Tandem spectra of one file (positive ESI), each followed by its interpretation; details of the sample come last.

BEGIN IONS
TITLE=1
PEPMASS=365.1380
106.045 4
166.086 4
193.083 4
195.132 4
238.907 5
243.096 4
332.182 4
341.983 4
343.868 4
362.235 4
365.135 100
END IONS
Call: Best ion formula, uncertain: C20H22NaO5+. Another ion of the same compound would help confirm this. RT = 6.9 min

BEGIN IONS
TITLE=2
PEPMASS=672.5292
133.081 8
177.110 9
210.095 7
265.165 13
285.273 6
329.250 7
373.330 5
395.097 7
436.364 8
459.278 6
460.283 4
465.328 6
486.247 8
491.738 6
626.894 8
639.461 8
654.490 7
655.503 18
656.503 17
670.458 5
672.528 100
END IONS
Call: Best ion formula, uncertain: C34H74NO11+. This scan alone may not settle the call. RT = 7.2 min

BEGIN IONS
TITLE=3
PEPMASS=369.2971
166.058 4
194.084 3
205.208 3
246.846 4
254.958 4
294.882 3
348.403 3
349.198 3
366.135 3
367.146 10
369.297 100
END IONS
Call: Best ion formula, uncertain: C22H41O4+. This scan alone may not settle the call. RT = 7.4 min

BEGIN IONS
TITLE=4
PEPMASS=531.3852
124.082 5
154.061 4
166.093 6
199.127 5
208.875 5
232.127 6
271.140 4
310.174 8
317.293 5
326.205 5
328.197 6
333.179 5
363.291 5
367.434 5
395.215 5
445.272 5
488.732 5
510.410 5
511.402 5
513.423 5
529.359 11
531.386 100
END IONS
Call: Best ion formula, uncertain: C27H56NaO8+. Another ion of the same compound would help confirm this. RT = 6.7 min

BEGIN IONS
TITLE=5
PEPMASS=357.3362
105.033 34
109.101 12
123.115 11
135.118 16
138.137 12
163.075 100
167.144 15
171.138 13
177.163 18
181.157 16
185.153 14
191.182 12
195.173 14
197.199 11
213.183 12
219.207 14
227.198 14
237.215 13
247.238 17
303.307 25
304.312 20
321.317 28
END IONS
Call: Best ion formula, uncertain: C22H45O3+. RT = 7.6 min

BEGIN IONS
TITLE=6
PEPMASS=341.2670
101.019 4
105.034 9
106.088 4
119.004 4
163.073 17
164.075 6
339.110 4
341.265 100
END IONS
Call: Best ion formula, uncertain: C20H37O4+. Another ion of the same compound would help confirm this. Confidence 0.66. RT = 6.7 min.
Fragment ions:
  105.034 = C7H5O+
  163.073 = C10H11O2+ (C10H26O2 lost)
  341.265 = C20H37O4+ precursor

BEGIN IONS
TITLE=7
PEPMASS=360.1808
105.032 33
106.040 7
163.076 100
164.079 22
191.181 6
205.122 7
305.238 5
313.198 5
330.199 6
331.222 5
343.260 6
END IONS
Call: Likely Di(propylene glycol) dibenzoate, CC(COCC(C)OC(=O)c1ccccc1)OC(=O)c1ccccc1 or a close isomer (C20H22O5, [M+NH4]+). Class: Benzene and substituted derivatives. Confidence 0.81. RT = 7.6 min.
Fragment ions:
  105.032 = C7H5O+
  163.076 = C10H11O2+ (C10H15NO3 lost)
  205.122 = C13H17O2+ (C7H9NO3 lost)
Chance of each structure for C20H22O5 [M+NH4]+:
  Di(propylene glycol) dibenzoate, CC(COCC(C)OC(=O)c1ccccc1)OC(=O)c1ccccc1, p=0.34
  2-(2-benzoyloxypropoxy)propyl benzoate, CC(COC(=O)c1ccccc1)OCC(C)OC(=O)c1ccccc1, p=0.14
  2-(1-benzoyloxypropan-2-yloxy)propyl benzoate, CC(COC(=O)c1ccccc1)OC(C)COC(=O)c1ccccc1, p=0.06
  3-(3-benzoyloxypropoxy)propyl benzoate, O=C(OCCCOCCCOC(=O)c1ccccc1)c1ccccc1, p=0.04
  not listed, p=0.42

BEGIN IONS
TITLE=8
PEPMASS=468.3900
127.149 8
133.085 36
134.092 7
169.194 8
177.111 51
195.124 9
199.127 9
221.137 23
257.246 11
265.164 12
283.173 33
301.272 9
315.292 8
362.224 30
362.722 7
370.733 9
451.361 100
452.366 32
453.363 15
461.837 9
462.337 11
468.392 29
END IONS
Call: Likely Hexaethylene glycol monododecyl ether, CCCCCCCCCCCCOCCOCCOCCOCCOCCOCCO or a close isomer (C24H50O7, [M+NH4]+). Confidence 0.71. RT = 6.6 min.
Fragment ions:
  127.149 = C9H19+
  169.194 = C12H25+
  257.246 = C16H33O2+
  283.173 = C12H27O7+ (C12H27N lost)
  451.361 = C24H51O7+ (NH3 lost)
  468.392 = C24H54NO7+ precursor
Chance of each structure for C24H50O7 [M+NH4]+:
  Hexaethylene glycol monododecyl ether, CCCCCCCCCCCCOCCOCCOCCOCCOCCOCCO, p=0.71
  not listed, p=0.29

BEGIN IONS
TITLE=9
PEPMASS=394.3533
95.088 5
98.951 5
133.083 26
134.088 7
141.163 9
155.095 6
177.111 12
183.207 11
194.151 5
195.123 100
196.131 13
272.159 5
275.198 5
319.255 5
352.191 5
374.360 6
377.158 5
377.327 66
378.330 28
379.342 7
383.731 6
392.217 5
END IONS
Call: Likely formula C21H44O5 ([M+NH4]+, ion C21H48NO5+). Confidence 0.76. RT = 6.7 min.
Fragment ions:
  141.163 = C10H21+
  194.151 = C12H20NO+
  195.123 = C8H19O5+ (C13H29N lost)
  377.327 = C21H45O5+ (NH3 lost)
Chance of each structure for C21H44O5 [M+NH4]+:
  2-[2-[2-(2-tridecoxyethoxy)ethoxy]ethoxy]ethanol, CCCCCCCCCCCCCOCCOCCOCCOCCO, p=0.10
  not listed, p=0.90

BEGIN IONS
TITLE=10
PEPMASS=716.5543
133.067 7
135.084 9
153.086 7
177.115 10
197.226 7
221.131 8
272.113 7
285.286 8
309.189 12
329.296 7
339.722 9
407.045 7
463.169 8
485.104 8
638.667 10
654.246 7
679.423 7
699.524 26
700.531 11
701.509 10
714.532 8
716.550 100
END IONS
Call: Best ion formula, uncertain: C36H78NO12+. This scan alone may not settle the call. RT = 7.2 min

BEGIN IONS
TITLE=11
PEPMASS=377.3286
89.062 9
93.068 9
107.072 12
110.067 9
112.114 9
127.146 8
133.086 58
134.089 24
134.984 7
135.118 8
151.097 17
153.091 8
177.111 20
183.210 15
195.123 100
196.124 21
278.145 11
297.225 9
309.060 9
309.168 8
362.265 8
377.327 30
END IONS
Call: [M+H]+ of C21H44O5; a weak lead is 2-[2-[2-(2-tridecoxyethoxy)ethoxy]ethoxy]ethanol, CCCCCCCCCCCCCOCCOCCOCCOCCO or something close to it. Class: Organooxygen compounds. Confidence 0.51. RT = 6.8 min.
Fragment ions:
  93.068 = C7H9+
  127.146 = C9H19+
  151.097 = C6H15O4+
  153.091 = C9H13O2+
  183.210 = C13H27+ (C8H18O5 lost)
  195.123 = C8H19O5+ (C13H26 lost)
  377.327 = C21H45O5+ precursor
Chance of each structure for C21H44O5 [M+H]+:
  2-[2-[2-(2-tridecoxyethoxy)ethoxy]ethoxy]ethanol, CCCCCCCCCCCCCOCCOCCOCCOCCO, p=0.51
  not listed, p=0.49

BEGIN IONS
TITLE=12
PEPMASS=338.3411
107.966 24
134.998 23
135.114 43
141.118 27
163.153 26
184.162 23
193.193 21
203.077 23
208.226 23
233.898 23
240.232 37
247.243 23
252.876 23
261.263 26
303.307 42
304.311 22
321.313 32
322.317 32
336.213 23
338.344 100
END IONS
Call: Best ion formula, uncertain: C22H44NO+. RT = 8.4 min

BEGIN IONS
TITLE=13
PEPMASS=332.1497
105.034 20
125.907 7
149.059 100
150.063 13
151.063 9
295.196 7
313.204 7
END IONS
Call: Likely Diethylene glycol dibenzoate, O=C(OCCOCCOC(=O)c1ccccc1)c1ccccc1 or a close isomer (C18H18O5, [M+NH4]+). Class: Benzene and substituted derivatives. Confidence 0.88. RT = 7.6 min.
Fragment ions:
  105.034 = C7H5O+
  149.059 = C9H9O2+ (C9H13NO3 lost)
Chance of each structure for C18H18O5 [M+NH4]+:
  Diethylene glycol dibenzoate, O=C(OCCOCCOC(=O)c1ccccc1)c1ccccc1, p=0.48
  not listed, p=0.52

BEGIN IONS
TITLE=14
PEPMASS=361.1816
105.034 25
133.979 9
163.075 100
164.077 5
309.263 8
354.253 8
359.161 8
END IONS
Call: Best ion formula, uncertain: C20H26NO5+. The selected precursor is its M+1 isotope peak. Confidence 0.55. RT = 8.3 min

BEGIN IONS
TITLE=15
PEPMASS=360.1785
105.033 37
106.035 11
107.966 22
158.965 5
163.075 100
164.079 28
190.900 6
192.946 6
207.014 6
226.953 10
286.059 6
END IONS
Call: Tentatively Di(propylene glycol) dibenzoate, CC(COCC(C)OC(=O)c1ccccc1)OC(=O)c1ccccc1 (C20H22O5, [M+NH4]+). Class: Benzene and substituted derivatives. This scan alone may not settle the call. Confidence 0.51. RT = 9.6 min.
Fragment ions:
  105.033 = C7H5O+
  163.075 = C10H11O2+ (C10H15NO3 lost)
Chance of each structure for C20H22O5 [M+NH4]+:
  Di(propylene glycol) dibenzoate, CC(COCC(C)OC(=O)c1ccccc1)OC(=O)c1ccccc1, p=0.51
  2-(2-benzoyloxypropoxy)propyl benzoate, CC(COC(=O)c1ccccc1)OCC(C)OC(=O)c1ccccc1, p=0.09
  2-(1-benzoyloxypropan-2-yloxy)propyl benzoate, CC(COC(=O)c1ccccc1)OC(C)COC(=O)c1ccccc1, p=0.04
  3-(3-benzoyloxypropoxy)propyl benzoate, O=C(OCCCOCCCOC(=O)c1ccccc1)c1ccccc1, p=0.03
  not listed, p=0.33

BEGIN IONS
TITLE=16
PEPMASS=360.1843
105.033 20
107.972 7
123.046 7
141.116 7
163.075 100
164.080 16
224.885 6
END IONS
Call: Likely Di(propylene glycol) dibenzoate, CC(COCC(C)OC(=O)c1ccccc1)OC(=O)c1ccccc1 or a close isomer (C20H22O5, [M+NH4]+). Class: Benzene and substituted derivatives. Confidence 0.81. RT = 8.8 min.
Fragment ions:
  105.033 = C7H5O+
  163.075 = C10H11O2+ (C10H15NO3 lost)
Chance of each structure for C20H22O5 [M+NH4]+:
  Di(propylene glycol) dibenzoate, CC(COCC(C)OC(=O)c1ccccc1)OC(=O)c1ccccc1, p=0.34
  2-(2-benzoyloxypropoxy)propyl benzoate, CC(COC(=O)c1ccccc1)OCC(C)OC(=O)c1ccccc1, p=0.14
  2-(1-benzoyloxypropan-2-yloxy)propyl benzoate, CC(COC(=O)c1ccccc1)OC(C)COC(=O)c1ccccc1, p=0.06
  3-(3-benzoyloxypropoxy)propyl benzoate, O=C(OCCCOCCCOC(=O)c1ccccc1)c1ccccc1, p=0.04
  not listed, p=0.42

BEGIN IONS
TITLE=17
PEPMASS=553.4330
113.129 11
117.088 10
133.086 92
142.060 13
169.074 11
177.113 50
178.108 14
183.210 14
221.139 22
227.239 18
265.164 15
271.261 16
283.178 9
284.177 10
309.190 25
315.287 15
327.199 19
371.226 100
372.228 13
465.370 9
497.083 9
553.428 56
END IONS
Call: Best ion formula, uncertain: C29H61O9+. Confidence 0.60. RT = 6.7 min.
Fragment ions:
  133.086 = C6H13O3+
  177.113 = C8H17O4+
  183.210 = C13H27+
  221.139 = C10H21O5+
  265.164 = C12H25O6+
  271.261 = C17H35O2+
  309.190 = C14H29O7+
  315.287 = C19H39O3+
  327.199 = C14H31O8+
  371.226 = C16H35O9+ (C13H26 lost)
  465.370 = C25H53O7+ (C4H8O2 lost)
  553.428 = C29H61O9+ precursor
Chance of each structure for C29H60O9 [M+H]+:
  CCCCCCCCCCCCCOCCOCCOCCOCCOCCOCCOCCOCCO, p=0.08
  CC(C)CCCCCCCCCCOCCOCCOCCOCCOCCOCCOCCOCCO, p=0.05
  not listed, p=0.87

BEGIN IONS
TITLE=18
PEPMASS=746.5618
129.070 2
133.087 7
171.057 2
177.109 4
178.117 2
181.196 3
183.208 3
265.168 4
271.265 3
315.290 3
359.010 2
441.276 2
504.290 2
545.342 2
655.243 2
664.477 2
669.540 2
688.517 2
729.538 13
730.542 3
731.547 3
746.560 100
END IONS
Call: Best ion formula, uncertain: C37H80NO13+. This scan alone may not settle the call. Confidence 0.82. RT = 6.8 min.
Fragment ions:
  129.070 = C10H9+
  133.087 = C6H13O3+
  177.109 = C8H17O4+
  181.196 = C13H25+
  183.208 = C13H27+
  315.290 = C19H39O3+
  729.538 = C37H77O13+ (NH3 lost)

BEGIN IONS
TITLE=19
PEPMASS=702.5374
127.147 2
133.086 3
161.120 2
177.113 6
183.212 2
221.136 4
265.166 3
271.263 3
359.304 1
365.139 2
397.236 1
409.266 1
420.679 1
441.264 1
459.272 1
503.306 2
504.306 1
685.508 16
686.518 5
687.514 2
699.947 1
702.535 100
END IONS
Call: Likely formula C35H72O12 ([M+NH4]+, ion C35H76NO12+). Class: Organooxygen compounds. This scan alone may not settle the call. Confidence 0.83. RT = 6.7 min.
Fragment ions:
  127.147 = C9H19+
  133.086 = C6H13O3+
  177.113 = C8H17O4+
  183.212 = C13H27+
  221.136 = C10H21O5+
  271.263 = C17H35O2+
  459.272 = C20H43O11+
  503.306 = C22H47O12+ (C13H29N lost)
  685.508 = C35H73O12+ (NH3 lost)
  702.535 = C35H76NO12+ precursor
Chance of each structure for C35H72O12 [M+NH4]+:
  CCCCCCCCCCCCCOCCOCCOCCOCCOCCOCCOCCOCCOCCOCCOCCO, p=0.24
  CC(C)CCCCCCCCCCOCCOCCOCCOCCOCCOCCOCCOCCOCCOCCOCCO, p=0.05
  not listed, p=0.71

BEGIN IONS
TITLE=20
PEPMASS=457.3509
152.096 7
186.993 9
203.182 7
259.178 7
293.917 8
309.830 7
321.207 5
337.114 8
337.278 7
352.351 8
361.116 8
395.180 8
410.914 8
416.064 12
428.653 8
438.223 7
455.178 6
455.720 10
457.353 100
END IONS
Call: Best ion formula, uncertain: C24H50NaO6+. Another ion of the same compound would help confirm this. RT = 7.3 min

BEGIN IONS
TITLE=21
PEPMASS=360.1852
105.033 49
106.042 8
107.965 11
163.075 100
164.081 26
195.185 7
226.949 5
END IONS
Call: Likely Di(propylene glycol) dibenzoate, CC(COCC(C)OC(=O)c1ccccc1)OC(=O)c1ccccc1 or a close isomer (C20H22O5, [M+NH4]+). Class: Benzene and substituted derivatives. Confidence 0.82. RT = 9.5 min.
Fragment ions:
  105.033 = C7H5O+
  163.075 = C10H11O2+ (C10H15NO3 lost)
Chance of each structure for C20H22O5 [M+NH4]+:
  Di(propylene glycol) dibenzoate, CC(COCC(C)OC(=O)c1ccccc1)OC(=O)c1ccccc1, p=0.34
  2-(2-benzoyloxypropoxy)propyl benzoate, CC(COC(=O)c1ccccc1)OCC(C)OC(=O)c1ccccc1, p=0.14
  2-(1-benzoyloxypropan-2-yloxy)propyl benzoate, CC(COC(=O)c1ccccc1)OC(C)COC(=O)c1ccccc1, p=0.06
  3-(3-benzoyloxypropoxy)propyl benzoate, O=C(OCCCOCCCOC(=O)c1ccccc1)c1ccccc1, p=0.04
  not listed, p=0.42

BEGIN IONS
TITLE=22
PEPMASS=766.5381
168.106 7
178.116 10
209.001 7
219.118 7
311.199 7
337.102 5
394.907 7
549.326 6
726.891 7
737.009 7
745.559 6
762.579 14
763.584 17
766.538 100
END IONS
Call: Best ion formula, uncertain: C43H77NO8P+. RT = 7.2 min

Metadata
Sample origin: Homo sapiens
Mass spectrometer: maXis
Sample: material: skin swab
Title: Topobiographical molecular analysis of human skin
